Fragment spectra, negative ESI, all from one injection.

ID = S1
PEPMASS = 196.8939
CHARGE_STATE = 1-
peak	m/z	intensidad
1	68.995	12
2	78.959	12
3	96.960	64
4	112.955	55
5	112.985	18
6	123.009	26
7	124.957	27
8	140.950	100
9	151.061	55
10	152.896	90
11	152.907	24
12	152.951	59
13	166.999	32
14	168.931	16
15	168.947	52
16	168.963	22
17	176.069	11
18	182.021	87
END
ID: Reads as inorganic or metal-containing ion. Estimated probability 0.80. The spectrum may be mixed. RT = 3.4 min CE 40.

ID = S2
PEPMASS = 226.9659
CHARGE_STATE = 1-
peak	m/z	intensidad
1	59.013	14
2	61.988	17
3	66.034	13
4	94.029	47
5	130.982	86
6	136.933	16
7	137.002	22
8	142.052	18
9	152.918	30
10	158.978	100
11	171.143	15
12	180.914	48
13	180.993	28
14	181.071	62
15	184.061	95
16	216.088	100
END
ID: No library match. Formula: undetermined. The spectrum may be mixed. RT = 3.4 min CE 40.

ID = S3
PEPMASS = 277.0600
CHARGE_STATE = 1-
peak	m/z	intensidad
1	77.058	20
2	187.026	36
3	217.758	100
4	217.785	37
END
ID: Reads as inorganic or metal-containing ion. Estimated probability 0.65. RT = 3.4 min CE 40.

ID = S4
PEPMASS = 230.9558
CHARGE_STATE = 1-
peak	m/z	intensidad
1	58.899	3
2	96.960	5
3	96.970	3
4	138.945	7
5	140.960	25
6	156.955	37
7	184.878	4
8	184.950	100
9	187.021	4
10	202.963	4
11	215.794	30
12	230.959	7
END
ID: Reads as inorganic or metal-containing ion. Estimated probability 0.80. RT = 3.4 min CE 40.

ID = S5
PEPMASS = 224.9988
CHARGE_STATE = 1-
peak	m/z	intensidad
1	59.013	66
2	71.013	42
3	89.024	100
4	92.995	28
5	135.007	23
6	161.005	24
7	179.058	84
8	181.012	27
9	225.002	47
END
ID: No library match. Formula: undetermined. The spectrum may be mixed. RT = 3.4 min CE 40.

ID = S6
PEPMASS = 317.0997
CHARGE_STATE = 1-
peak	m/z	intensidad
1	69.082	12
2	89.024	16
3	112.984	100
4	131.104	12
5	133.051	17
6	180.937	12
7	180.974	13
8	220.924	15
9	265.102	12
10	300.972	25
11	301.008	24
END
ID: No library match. Formula: undetermined. The spectrum may be mixed. RT = 3.4 min CE 40.

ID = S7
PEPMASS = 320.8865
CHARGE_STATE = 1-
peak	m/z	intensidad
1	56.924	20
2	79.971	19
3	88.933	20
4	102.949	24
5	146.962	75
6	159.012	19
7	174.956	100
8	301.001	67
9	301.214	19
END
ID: Reads as inorganic or metal-containing ion. Estimated probability 0.80. RT = 3.4 min CE 40.

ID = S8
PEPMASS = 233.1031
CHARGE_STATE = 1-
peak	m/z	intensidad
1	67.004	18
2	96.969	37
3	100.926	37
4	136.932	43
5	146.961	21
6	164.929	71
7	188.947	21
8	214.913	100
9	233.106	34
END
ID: Reads as inorganic or metal-containing ion. Estimated probability 0.80. The spectrum may be mixed. RT = 3.4 min CE 40.

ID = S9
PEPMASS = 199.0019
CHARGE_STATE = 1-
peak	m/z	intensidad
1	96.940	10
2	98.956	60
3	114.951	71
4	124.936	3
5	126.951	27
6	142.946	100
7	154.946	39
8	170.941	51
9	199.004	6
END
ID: Reads as inorganic or metal-containing ion. Estimated probability 0.80. The spectrum may be mixed. RT = 3.4 min CE 40.

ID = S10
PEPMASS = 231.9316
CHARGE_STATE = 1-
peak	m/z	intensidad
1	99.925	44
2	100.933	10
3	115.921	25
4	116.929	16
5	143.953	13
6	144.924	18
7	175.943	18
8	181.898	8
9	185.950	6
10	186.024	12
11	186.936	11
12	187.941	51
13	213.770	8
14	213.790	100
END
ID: Reads as inorganic or metal-containing ion. Estimated probability 0.80. RT = 3.4 min CE 40.

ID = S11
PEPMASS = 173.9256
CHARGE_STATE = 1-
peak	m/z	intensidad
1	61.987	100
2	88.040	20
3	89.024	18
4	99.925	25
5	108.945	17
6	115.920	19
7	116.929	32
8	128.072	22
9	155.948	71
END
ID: Reads as inorganic or metal-containing ion. Estimated probability 0.80. The spectrum may be mixed. RT = 3.5 min CE 40.

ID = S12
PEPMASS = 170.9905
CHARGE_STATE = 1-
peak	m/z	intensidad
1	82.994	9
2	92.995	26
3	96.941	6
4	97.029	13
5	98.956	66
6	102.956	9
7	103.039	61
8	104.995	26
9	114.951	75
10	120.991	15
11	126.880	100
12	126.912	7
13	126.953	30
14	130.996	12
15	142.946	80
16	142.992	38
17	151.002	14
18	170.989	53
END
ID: Reads as inorganic or metal-containing ion. Estimated probability 0.80. The spectrum may be mixed. RT = 3.5 min CE 40.

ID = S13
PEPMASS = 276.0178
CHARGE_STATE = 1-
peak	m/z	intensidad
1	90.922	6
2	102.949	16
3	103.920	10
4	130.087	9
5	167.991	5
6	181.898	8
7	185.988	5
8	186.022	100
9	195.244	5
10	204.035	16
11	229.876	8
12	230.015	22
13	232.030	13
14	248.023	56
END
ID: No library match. Ranked ion formulas (unconfirmed): C9H10NO7S-, score 0.48. RT = 3.5 min CE 40.

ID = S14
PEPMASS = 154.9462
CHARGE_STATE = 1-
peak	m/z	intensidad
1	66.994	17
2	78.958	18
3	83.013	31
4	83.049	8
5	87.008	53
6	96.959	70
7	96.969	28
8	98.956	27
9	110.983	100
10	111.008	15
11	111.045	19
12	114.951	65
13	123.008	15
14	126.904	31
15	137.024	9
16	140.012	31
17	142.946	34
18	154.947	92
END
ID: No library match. Formula: undetermined. The spectrum may be mixed. RT = 3.5 min CE 40.

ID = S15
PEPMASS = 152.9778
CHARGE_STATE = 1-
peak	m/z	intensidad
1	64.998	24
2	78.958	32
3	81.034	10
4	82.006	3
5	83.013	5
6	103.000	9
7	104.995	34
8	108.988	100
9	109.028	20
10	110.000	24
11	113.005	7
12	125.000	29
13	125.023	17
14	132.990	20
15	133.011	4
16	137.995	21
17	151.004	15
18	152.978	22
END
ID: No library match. Formula: undetermined. Mass differences fit CO2 to 108.988. The spectrum may be mixed. RT = 3.5 min CE 40.

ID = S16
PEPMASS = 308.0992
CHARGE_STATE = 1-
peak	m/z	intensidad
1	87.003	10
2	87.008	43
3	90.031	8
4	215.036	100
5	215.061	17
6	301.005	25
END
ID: Best ion formula, uncertain: C11H18NO9-. This scan alone may not settle the call. Some main peaks are unassigned, so the spectrum may be mixed. RT = 3.5 min CE 40.

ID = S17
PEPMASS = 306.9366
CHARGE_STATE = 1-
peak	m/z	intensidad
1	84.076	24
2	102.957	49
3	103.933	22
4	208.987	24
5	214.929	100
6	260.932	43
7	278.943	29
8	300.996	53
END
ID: Reads as inorganic or metal-containing ion. Estimated probability 0.80. The spectrum may be mixed. RT = 3.5 min CE 40.

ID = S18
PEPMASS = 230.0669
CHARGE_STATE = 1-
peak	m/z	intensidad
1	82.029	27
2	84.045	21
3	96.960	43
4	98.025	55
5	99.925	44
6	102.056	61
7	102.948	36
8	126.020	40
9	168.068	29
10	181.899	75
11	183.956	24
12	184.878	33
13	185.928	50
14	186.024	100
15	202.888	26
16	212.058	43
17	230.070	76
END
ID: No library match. Formula: undetermined. Mass differences fit C5H8O4 to 98.025. The spectrum may be mixed. RT = 3.5 min CE 40.

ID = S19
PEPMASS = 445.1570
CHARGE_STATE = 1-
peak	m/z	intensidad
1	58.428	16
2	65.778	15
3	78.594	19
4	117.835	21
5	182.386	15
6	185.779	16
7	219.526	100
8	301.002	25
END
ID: Best ion formula, uncertain: C16H29O14-. This ion alone may not settle the call. Some main peaks are unassigned, so the spectrum may be mixed. RT = 3.5 min CE 40.

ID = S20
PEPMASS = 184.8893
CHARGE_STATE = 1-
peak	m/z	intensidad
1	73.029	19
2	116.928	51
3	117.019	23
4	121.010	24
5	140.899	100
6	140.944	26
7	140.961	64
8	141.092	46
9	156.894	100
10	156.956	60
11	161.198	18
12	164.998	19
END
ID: Reads as inorganic or metal-containing ion. Estimated probability 0.80. The spectrum may be mixed. RT = 3.5 min CE 40.

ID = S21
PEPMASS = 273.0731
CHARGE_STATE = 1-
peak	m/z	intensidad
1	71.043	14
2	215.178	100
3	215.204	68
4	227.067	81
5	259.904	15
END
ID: Ion formula C10H13N2O7-; adduct and structure open. This scan alone may not settle the call. Some main peaks are unassigned, so the spectrum may be mixed. RT = 3.5 min CE 40.

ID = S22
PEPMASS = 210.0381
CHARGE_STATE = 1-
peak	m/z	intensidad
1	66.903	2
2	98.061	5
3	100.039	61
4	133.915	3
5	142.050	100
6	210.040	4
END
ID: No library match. Formula: undetermined. RT = 3.5 min CE 40.

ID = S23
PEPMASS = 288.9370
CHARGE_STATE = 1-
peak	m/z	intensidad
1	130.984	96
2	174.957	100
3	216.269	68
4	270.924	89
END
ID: Reads as inorganic or metal-containing ion. Estimated probability 0.65. RT = 3.5 min CE 40.

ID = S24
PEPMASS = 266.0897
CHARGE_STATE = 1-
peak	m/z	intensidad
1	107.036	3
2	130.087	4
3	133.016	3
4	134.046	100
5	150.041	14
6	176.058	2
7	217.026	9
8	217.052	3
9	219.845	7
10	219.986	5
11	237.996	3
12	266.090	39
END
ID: [M-H]- of C10H13N5O4; probably Adenosine, Nc1ncnc2c1ncn2C1OC(CO)C(O)C1O or a near isomer. Class: Purine nucleosides. Estimated probability 0.70. RT = 3.5 min CE 40.
Candidates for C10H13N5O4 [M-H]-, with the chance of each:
  Adenosine, Nc1ncnc2c1ncn2C1OC(CO)C(O)C1O, p=0.25
  Nc1nncc2c1ncn2C1OC(CO)C(O)C1O, p=0.03
  not listed, p=0.72
Peak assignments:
  266.090: C10H12N5O4- precursor
  150.041: C5H4N5O-
  134.046: C5H4N5-

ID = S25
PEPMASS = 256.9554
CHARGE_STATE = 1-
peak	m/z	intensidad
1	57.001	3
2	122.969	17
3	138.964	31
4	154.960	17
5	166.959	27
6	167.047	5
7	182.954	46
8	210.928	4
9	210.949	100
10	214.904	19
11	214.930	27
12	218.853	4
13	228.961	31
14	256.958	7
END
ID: Reads as inorganic or metal-containing ion. Estimated probability 0.80. RT = 3.5 min CE 40.

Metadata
Species: Triticum aestivum
Instrument: Thermo Q Exactive HF-X Orbitrap
This injection: extract: 80% methanol; method: negative polarity, C18; strain: Zhengmai 7698; material: grain; sample source: wheat grains; cultivar: ZM7698
Study: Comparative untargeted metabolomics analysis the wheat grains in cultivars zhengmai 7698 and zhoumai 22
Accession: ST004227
